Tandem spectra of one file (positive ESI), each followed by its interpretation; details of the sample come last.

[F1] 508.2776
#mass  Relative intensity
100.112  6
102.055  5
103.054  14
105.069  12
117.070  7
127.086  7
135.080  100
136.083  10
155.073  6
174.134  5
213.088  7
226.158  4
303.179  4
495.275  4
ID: Low-mass fragments fit 117.070 C9H9+, 105.069 C8H9+, 103.054 C8H7+, 100.112 C6H14N+. It comes off at 17.5 min.

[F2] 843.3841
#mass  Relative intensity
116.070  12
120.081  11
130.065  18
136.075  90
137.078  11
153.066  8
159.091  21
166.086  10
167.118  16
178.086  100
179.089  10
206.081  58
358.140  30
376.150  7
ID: Low-mass fragments fit 167.118 C9H15N2O+, 159.091 C10H11N2+, 153.066 C7H9N2O2+, 130.065 C9H8N+, 120.081 C8H10N+, 116.070 C5H10NO2+. It comes off at 18.6 min.

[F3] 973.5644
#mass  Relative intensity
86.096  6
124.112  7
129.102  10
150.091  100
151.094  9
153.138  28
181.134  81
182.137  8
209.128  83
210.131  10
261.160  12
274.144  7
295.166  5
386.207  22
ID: Low-mass fragments fit 153.138 C9H17N2+, 124.112 C8H14N+, 86.096 C5H12N+. It comes off at 16.8 min.

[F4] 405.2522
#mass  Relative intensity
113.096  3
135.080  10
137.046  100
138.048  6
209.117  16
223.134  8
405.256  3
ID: Tentative formulas, best first: C21H33N4O4+ 0.39. It comes off at 18.7 min.

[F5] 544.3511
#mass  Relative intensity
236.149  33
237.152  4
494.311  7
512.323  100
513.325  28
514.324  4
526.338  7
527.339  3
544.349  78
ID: Mass differences fit CH4O to 512.323. Tentative formulas, best first: C28H50NO9+ 0.89. If right, neutral C28H49NO9, [M+H]+. Under C28H50NO9+: peaks explained: 526.338 C28H48NO8+, 512.323 C27H46NO8+, 494.311 C27H44NO7+, 236.149 C10H22NO5+. It comes off at 19.4 min.

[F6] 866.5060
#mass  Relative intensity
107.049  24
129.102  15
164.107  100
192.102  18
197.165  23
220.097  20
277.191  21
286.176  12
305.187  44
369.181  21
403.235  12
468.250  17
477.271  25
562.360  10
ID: Tentatively anabaenopeptin T, CCC(C)C(NC(=O)NC1CCCCNC(=O)C(C(C)CC)NC(=O)C(CCc2ccc(O)cc2)N(C)C(=O)C(CCc2ccc(O)cc2)NC(=O)C(C(C)C)NC1=O)C(=O)O or a related isomer (C45H67N7O10, [M+H]+). Estimated probability 0.55. It comes off at 19.6 min.
Ranked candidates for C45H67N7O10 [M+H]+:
anabaenopeptin T, CCC(C)C(NC(=O)NC1CCCCNC(=O)C(C(C)CC)NC(=O)C(CCc2ccc(O)cc2)N(C)C(=O)C(CCc2ccc(O)cc2)NC(=O)C(C(C)C)NC1=O)C(=O)O (55%)
something else (45%)
Peaks:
107.049 C7H7O+
129.102 C6H13N2O+
164.107 C10H14NO+
192.102 C11H14NO2+
197.165 C11H21N2O+
220.097 C12H14NO3+
277.191 C16H25N2O2+
305.187 C17H25N2O3+

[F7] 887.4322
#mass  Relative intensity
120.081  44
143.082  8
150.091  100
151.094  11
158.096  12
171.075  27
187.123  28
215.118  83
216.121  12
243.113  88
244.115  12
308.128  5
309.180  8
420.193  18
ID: Low-mass fragments fit 171.075 C7H11N2O3+, 158.096 C11H12N+, 120.081 C8H10N+. It comes off at 16.9 min.

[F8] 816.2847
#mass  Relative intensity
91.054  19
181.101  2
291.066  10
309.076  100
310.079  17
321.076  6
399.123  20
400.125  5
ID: Tentative composition C50H42NO10+. Estimated probability 0.67. It comes off at 22.9 min.
Ranked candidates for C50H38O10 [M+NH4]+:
O=C(Cc1ccccc1)Oc1c(OC(=O)Cc2ccccc2)c(-c2ccc(O)cc2)c(OC(=O)Cc2ccccc2)c(OC(=O)Cc2ccccc2)c1-c1ccc(O)cc1 (45%)
something else (55%)
Peaks:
91.054 C7H7+
291.066 C18H11O4+
309.076 C18H13O5+
321.076 C19H13O5+
399.123 C25H19O5+

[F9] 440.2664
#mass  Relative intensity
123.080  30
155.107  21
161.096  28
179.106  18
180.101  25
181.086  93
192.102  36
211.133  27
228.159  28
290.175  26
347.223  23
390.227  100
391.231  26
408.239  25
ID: Tentative composition C23H38NO7+. Likely class: Prenol lipids. Estimated probability 0.64. It comes off at 20.6 min.
Peaks:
123.080 C8H11O+
155.107 C9H15O2+
161.096 C11H13O+
179.106 C11H15O2+
180.101 C10H14NO2+
181.086 C10H13O3+
192.102 C11H14NO2+
211.133 C12H19O3+
228.159 C12H22NO3+
290.175 C17H24NO3+
347.223 C21H31O4+ (loss of C2H7NO3)
390.227 C22H32NO5+ (loss of CH6O2)
408.239 C22H34NO6+ (loss of CH4O)

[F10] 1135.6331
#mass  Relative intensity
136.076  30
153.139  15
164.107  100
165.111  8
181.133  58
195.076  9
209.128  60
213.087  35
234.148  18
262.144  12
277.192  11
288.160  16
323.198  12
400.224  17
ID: Low-mass fragments fit 153.139 C9H17N2+, 136.076 C8H10NO+. It comes off at 22.0 min.

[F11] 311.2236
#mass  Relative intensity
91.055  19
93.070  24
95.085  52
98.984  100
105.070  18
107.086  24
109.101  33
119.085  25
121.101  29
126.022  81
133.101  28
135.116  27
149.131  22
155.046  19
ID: Tentative composition C18H31O4+. Estimated probability 0.86. It comes off at 22.3 min.
Peaks:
91.055 C7H7+
93.070 C7H9+
95.085 C7H11+
105.070 C8H9+
107.086 C8H11+
109.101 C8H13+
119.085 C9H11+
121.101 C9H13+
133.101 C10H13+
135.116 C10H15+
149.131 C11H17+

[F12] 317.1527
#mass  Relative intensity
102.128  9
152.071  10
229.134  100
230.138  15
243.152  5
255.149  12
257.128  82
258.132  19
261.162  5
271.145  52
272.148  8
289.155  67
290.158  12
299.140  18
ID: Ion C17H21N2O4+, likely [M+H]+ of C17H20N2O4; structure open. Estimated probability 0.88. It comes off at 18.3 min.
Peaks:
152.071 C8H10NO2+
229.134 C14H17N2O+ (loss of C3H4O3)
255.149 C16H19N2O+ (loss of CH2O3)
257.128 C15H17N2O2+ (loss of C2H4O2)
271.145 C16H19N2O2+ (loss of CH2O2)
289.155 C16H21N2O3+ (loss of CO)
299.140 C17H19N2O3+ (loss of H2O)

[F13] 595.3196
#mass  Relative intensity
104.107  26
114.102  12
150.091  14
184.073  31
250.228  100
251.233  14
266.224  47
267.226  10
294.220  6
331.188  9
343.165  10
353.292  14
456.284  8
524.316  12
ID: Low-mass fragments fit 150.091 C9H12NO+, 114.102 C5H12N3+, 104.107 C5H14NO+. It comes off at 21.0 min.

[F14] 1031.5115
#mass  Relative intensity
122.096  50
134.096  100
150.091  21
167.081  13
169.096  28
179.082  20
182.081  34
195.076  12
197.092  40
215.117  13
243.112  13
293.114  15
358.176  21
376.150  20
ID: Ion C52H71N8O14+, likely [M+H]+ of C52H70N8O14; structure open. Estimated probability 0.76. It comes off at 17.3 min.
Peaks:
122.096 C8H12N+
134.096 C9H12N+
150.091 C9H12NO+
167.081 C8H11N2O2+
169.096 C8H13N2O2+
179.082 C9H11N2O2+
182.081 C9H12NO3+
195.076 C9H11N2O3+
197.092 C9H13N2O3+
215.117 C13H15N2O+
243.112 C14H15N2O2+

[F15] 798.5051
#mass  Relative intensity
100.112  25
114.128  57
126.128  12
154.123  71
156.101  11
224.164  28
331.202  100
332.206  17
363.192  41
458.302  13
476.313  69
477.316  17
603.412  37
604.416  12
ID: Low-mass fragments fit 154.123 C9H16NO+, 126.128 C8H16N+, 114.128 C7H16N+, 100.112 C6H14N+. It comes off at 15.9 min.

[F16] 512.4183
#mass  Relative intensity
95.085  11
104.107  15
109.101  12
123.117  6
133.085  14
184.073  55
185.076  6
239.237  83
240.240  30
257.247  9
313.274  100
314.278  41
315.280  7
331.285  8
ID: Low-mass fragments fit 123.117 C9H15+, 109.101 C8H13+, 104.107 C5H14NO+, 95.085 C7H11+. It comes off at 24.8 min.

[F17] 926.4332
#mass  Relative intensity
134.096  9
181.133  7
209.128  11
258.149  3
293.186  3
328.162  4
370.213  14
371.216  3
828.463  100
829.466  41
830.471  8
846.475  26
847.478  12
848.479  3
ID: Tentatively Micropeptin MZ925, CCC(C)C1NC(=O)C(Cc2ccccc2)N(C)C(=O)C(C(C)CC)N2C(=O)C(CCC2O)NC(=O)C(CCCN=C(N)N)NC(=O)C(NC(=O)C(CO)OS(=O)(=O)O)C(C)OC1=O or a related isomer (C40H63N9O14S, [M+H]+). Estimated probability 0.50. It comes off at 18.1 min.
Ranked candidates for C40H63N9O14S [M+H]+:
Micropeptin MZ925, CCC(C)C1NC(=O)C(Cc2ccccc2)N(C)C(=O)C(C(C)CC)N2C(=O)C(CCC2O)NC(=O)C(CCCN=C(N)N)NC(=O)C(NC(=O)C(CO)OS(=O)(=O)O)C(C)OC1=O (13%)
Cyanopeptolin S, CCC(C)C1NC(=O)C(Cc2ccccc2)N(C)C(=O)C(C(C)CC)N2C(=O)C(CCC2O)NC(=O)C(CCCN=C(N)N)NC(=O)C(NC(=O)C(O)COS(=O)(=O)O)C(C)OC1=O (7%)
something else (80%)
Peaks:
134.096 C9H12N+
181.133 C10H17N2O+
828.463 C40H62N9O10+ (loss of H2O4S)
846.475 C40H64N9O11+ (loss of SO3)

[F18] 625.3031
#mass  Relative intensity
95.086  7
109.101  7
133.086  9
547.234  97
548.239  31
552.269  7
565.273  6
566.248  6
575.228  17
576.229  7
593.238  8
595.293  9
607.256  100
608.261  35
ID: Low-mass fragments fit 109.101 C8H13+, 95.086 C7H11+. It comes off at 25.4 min.

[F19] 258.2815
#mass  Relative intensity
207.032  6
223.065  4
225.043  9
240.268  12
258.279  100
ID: Tentative composition C16H36NO+. It comes off at 19.6 min.

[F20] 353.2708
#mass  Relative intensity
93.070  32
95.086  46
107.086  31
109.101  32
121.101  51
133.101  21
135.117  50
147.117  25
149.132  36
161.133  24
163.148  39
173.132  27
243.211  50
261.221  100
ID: Tentatively the lipid MG 18:3 (C21H36O4, [M+H]+). Estimated probability 0.51. It comes off at 23.9 min.
Peaks:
93.070 C7H9+
95.086 C7H11+
107.086 C8H11+
109.101 C8H13+
121.101 C9H13+
133.101 C10H13+
135.117 C10H15+
147.117 C11H15+
149.132 C11H17+
161.133 C12H17+
163.148 C12H19+
173.132 C13H17+
243.211 C18H27+
261.221 C18H29O+ (loss of C3H8O3)

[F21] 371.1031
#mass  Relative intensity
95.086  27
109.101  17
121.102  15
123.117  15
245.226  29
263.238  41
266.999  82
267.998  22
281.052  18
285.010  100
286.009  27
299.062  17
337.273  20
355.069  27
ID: Low-mass fragments fit 123.117 C9H15+, 121.102 C9H13+, 109.101 C8H13+, 95.086 C7H11+. It comes off at 25.1 min.

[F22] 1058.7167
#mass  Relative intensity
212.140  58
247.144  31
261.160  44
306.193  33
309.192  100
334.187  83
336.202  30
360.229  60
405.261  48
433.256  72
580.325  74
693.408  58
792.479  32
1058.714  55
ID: No confident match or formula. It comes off at 19.9 min.

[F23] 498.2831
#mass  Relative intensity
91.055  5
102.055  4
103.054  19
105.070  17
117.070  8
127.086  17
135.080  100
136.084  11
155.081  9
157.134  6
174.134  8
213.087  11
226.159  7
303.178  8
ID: Low-mass fragments fit 174.134 C6H16N5O+, 157.134 C8H17N2O+, 155.081 C7H11N2O2+, 117.070 C9H9+, 105.070 C8H9+, 103.054 C8H7+. Tentative formulas, best first: C24H40N3O8+ 0.21. It comes off at 17.6 min.

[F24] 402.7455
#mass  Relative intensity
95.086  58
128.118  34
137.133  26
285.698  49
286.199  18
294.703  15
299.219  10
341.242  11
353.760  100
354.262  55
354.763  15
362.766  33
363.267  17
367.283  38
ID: Low-mass fragments fit 137.133 C10H17+, 95.086 C7H11+. It comes off at 15.7 min.

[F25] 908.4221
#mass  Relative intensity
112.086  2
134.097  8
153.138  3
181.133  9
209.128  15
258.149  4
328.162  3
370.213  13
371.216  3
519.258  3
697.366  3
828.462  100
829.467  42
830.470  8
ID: Tentative composition C40H62N9O13S+. This ion alone may not settle the call. Estimated probability 0.69. It comes off at 18.1 min.
Peaks:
134.097 C9H12N+
181.133 C10H17N2O+
828.462 C40H62N9O10+ (loss of SO3)

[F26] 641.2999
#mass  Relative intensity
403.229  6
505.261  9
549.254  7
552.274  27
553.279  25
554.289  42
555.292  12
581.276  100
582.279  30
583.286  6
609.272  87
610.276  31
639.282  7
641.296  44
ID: Mass differences fit CH4O to 609.272, C2H4O2 to 581.276. It comes off at 23.6 min.

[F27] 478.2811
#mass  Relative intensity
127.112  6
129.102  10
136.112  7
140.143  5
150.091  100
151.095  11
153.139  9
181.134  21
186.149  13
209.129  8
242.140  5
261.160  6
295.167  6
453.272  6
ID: Low-mass fragments fit 153.139 C9H17N2+, 140.143 C9H18N+, 136.112 C9H14N+. It comes off at 16.8 min.

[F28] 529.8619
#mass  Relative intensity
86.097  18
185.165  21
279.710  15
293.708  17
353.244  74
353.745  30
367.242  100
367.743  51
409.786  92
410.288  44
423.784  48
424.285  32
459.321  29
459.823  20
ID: Low-mass fragments fit 86.097 C5H12N+. It comes off at 19.8 min.

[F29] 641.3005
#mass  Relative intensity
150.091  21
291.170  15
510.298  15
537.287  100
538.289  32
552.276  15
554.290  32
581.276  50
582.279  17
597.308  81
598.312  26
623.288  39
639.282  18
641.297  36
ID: Ion C36H41N4O7+, likely [M+H]+ of C36H40N4O7; structure open. Likely class: Tetrapyrroles and derivatives. Estimated probability 0.82. It comes off at 22.6 min.
Peaks:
150.091 C9H12NO+
291.170 C16H23N2O3+
510.298 C34H40NO3+
552.276 C35H38NO5+ (loss of CH3N3O2)
554.290 C35H40NO5+ (loss of CHN3O2)
581.276 C34H37N4O5+ (loss of C2H4O2)
597.308 C35H41N4O5+ (loss of CO2)
623.288 C36H39N4O6+ (loss of H2O)
641.297 C36H41N4O7+ (precursor)

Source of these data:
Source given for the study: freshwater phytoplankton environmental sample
Mass spectrometer: impact
Material: plankton net biomass from pond surface water
Extract: 75% methanol in water
Setting: eutrophic fishpond
Method: C18 reversed-phase, ESI positive, Bruker Impact HD QTOF
Project: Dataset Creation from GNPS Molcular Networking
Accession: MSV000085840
